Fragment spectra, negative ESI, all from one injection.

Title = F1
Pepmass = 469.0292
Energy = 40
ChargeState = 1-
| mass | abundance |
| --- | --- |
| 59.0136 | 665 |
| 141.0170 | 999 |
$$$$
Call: Likely salt cluster ion: C12H18O12Na5-. (p = 0.92). Retention time: 12.8 min.

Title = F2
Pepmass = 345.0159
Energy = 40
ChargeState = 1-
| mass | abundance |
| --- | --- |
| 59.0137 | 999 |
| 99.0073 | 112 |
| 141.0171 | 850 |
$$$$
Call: Likely salt cluster ion: C8H13O9Na4-. (p = 0.91). Retention time: 13.1 min.

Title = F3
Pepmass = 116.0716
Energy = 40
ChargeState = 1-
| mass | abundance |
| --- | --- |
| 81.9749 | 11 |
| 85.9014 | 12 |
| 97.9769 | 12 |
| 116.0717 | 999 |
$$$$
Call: The ion is C5H10NO2-. Retention time: 13.1 min.

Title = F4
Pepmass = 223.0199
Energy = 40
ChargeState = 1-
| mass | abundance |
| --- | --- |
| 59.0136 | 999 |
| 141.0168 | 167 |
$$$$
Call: Likely salt cluster ion: C6H9O6Na2-. (p = 0.97). Retention time: 12.1 min.

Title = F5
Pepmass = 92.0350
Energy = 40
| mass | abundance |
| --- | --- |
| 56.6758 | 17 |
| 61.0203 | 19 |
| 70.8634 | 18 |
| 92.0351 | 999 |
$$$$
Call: Ion formula probably C2H6NO3-. This scan alone may not settle the call. Retention time: 12.3 min.

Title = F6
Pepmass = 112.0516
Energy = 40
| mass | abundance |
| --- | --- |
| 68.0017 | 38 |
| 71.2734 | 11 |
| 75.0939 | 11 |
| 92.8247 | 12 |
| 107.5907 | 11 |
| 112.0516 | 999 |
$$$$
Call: The ion is C4H6N3O-. Retention time: 12.8 min.

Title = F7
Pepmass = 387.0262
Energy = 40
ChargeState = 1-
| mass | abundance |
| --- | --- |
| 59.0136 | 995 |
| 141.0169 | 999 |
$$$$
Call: Likely salt cluster ion: C10H15O10Na4-. (p = 0.95). Retention time: 12.2 min.

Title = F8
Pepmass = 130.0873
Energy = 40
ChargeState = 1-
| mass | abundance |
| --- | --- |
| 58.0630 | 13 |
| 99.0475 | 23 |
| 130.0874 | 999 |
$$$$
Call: Ion formula probably C6H12NO2-. This scan alone may not settle the call. Retention time: 12.4 min.

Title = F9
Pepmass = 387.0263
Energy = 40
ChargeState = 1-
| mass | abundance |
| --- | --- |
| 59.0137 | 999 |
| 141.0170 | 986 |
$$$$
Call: Likely salt cluster ion: C10H15O10Na4-. (p = 0.95). Retention time: 13.1 min.

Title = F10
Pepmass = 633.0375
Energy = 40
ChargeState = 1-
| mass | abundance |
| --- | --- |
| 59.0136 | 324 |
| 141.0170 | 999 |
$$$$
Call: Likely salt cluster ion: C16H24O16Na7-. (p = 0.83). Retention time: 12.9 min.

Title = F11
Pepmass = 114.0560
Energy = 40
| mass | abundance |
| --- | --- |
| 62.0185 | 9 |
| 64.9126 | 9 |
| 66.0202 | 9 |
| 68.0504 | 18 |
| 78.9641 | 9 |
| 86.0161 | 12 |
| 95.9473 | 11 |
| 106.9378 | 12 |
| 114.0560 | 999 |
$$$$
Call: The ion is C5H8NO2-. Retention time: 12.0 min.

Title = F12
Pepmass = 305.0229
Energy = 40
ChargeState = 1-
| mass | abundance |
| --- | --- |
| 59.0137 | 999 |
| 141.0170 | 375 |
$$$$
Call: Likely salt cluster ion: C8H12O8Na3-. (p = 0.97). Retention time: 12.3 min.

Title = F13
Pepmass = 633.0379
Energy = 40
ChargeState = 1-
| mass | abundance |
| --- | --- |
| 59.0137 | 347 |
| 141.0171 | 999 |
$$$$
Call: Likely salt cluster ion: C16H24O16Na7-. (p = 0.83). Retention time: 12.1 min.

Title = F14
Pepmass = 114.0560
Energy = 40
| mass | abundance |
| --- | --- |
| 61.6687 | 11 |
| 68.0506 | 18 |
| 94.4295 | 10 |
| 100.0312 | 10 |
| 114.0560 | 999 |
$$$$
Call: The ion is C5H8NO2-. This scan alone may not settle the call. Retention time: 12.8 min.

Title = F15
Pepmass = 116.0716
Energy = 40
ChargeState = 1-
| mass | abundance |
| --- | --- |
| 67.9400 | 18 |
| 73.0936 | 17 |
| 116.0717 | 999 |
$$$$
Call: The ion is C5H10NO2-. This scan alone may not settle the call. Retention time: 12.7 min.

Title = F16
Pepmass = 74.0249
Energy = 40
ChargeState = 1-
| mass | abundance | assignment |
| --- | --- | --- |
| 57.9932 | 31 | CNO2- (loss of CH4) |
| 64.8411 | 13 |  |
| 74.0249 | 999 | C2H4NO2- precursor |
$$$$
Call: The ion is C2H4NO2-. Possibly formed in the source. (p = 0.98). Retention time: 12.1 min.

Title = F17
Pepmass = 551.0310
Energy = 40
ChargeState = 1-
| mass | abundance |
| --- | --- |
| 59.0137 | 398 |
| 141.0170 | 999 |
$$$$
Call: Likely salt cluster ion: C14H21O14Na6-. (p = 0.94). Retention time: 13.0 min.

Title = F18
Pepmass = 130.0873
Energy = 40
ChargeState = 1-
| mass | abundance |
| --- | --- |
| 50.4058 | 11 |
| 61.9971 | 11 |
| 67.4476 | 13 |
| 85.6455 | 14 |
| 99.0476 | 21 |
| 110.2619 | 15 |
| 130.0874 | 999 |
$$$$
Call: The ion is C6H12NO2-. This scan alone may not settle the call. Retention time: 12.8 min.

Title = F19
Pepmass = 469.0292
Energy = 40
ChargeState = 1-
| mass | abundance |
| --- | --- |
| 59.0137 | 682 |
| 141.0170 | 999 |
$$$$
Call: Likely salt cluster ion: C12H18O12Na5-. (p = 0.92). Retention time: 12.1 min.

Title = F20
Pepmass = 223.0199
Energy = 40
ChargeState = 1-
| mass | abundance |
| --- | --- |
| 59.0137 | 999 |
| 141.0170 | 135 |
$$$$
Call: Likely salt cluster ion: C6H9O6Na2-. (p = 0.97). Retention time: 12.8 min.

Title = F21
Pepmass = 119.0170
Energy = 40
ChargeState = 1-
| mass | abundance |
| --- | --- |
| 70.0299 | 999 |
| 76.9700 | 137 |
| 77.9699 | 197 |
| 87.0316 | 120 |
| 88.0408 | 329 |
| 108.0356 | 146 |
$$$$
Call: No confident match or formula. The spectrum may be mixed. Retention time: 12.7 min.

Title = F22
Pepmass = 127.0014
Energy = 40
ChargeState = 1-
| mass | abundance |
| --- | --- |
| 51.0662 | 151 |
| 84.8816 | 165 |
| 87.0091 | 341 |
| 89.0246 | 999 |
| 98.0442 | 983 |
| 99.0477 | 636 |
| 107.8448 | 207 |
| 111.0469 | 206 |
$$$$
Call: Fragments with one fitting formula: 87.0091 C3H3O3-. Retention time: 12.7 min.

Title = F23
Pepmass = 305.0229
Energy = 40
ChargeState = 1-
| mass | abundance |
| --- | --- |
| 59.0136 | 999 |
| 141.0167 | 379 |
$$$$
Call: Likely salt cluster ion: C8H12O8Na3-. (p = 0.97). Retention time: 12.9 min.

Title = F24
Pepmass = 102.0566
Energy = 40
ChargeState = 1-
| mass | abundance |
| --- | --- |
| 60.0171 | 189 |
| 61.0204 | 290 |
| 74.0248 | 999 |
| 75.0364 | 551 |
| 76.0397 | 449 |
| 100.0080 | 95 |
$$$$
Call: Losses from the precursor: C2H4 to 74.0248. Fragments with one fitting formula: 74.0248 C2H4NO2-. Retention time: 12.2 min.

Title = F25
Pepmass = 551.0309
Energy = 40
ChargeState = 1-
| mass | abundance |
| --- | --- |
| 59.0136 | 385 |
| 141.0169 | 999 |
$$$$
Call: Likely salt cluster ion: C14H21O14Na6-. (p = 0.94). Retention time: 12.4 min.

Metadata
Organism or sample type: Mus musculus
Instrument: Thermo Q Exactive Orbitrap
Treatment: none (no isotopic labeling)
Extract: 80% methanol
Strain: Rx-GFP knock-in EB5 embryonic stem cell line
Genotype: wild type
Material: embryonic stem cell derived eye organoids
Title: Natural abundance of isotopic metabolite detection in mouse eye orgnaoids.
